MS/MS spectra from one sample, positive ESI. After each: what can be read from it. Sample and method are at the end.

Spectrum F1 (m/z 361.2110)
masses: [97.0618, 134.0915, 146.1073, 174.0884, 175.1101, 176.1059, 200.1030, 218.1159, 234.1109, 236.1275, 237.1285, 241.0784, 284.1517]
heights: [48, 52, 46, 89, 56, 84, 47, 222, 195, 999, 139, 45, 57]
Candidate ion formulas, none certain: C20H29N2O4+ (score 0.25, explains 85%). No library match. Retention 4.7 min.

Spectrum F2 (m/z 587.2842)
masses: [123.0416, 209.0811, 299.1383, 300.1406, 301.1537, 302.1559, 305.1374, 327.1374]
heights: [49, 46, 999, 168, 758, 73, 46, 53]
C33H39N4O6+; most likely C33H38N4O6 as [M+H]+. No structure assigned. Class: Tetrapyrroles and derivatives. Estimated probability 0.73. Retention 9.2 min.
Assigned peaks: 299.1383 C17H19N2O3+; 301.1537 C17H21N2O3+; 327.1374 C23H19O2+
Possible structures for C33H38N4O6 [M+H]+ (probability): C=CC1=C(C)C(=O)NC1=Cc1[nH]c(Cc2[nH]c(CC3=NC(=O)C(CC)=C3C)c(C)c2CCC(=O)O)c(CCC(=O)O)c1C (37%); something else (63%)

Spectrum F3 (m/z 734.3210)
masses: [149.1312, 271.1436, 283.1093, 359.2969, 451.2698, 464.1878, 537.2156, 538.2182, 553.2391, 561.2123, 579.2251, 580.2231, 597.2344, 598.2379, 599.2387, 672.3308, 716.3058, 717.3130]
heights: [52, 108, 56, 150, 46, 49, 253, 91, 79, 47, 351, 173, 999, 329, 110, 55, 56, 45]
No formula scored well. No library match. Retention 7.3 min.

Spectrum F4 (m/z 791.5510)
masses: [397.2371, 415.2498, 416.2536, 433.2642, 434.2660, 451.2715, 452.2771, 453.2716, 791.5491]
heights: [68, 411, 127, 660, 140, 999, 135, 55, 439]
Best ion formula, uncertain: C48H80KO6+. This ion alone may not settle the call. Some main peaks are unassigned, so the spectrum may be mixed. Retention 7.3 min.

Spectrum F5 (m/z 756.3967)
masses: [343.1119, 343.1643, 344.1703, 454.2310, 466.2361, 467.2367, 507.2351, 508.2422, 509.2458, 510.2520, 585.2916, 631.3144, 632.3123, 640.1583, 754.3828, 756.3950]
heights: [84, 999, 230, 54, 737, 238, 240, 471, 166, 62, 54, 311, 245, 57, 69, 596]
Candidate ion formulas, none certain: C41H58NO12+ (score 0.09, explains 97%). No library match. Retention 5.1 min.

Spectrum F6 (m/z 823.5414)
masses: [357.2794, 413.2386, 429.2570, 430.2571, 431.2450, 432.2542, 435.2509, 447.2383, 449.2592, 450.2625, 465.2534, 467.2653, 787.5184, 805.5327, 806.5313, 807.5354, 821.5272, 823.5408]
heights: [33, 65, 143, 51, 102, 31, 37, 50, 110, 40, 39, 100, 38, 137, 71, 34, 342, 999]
Precursor loses H2O to 805.5327, 2 H2O to 787.5184. No formula scored well. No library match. Retention 6.0 min.

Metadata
Organism: Acinonyx jubatus
MS platform: maXis
Study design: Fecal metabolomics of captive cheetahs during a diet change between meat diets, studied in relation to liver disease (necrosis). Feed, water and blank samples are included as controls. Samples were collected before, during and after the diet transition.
This injection: time: DAY 1; method: C18 positive ESI maXis; material: feces; health: healthy; treatment: diet change to new meat diet
Data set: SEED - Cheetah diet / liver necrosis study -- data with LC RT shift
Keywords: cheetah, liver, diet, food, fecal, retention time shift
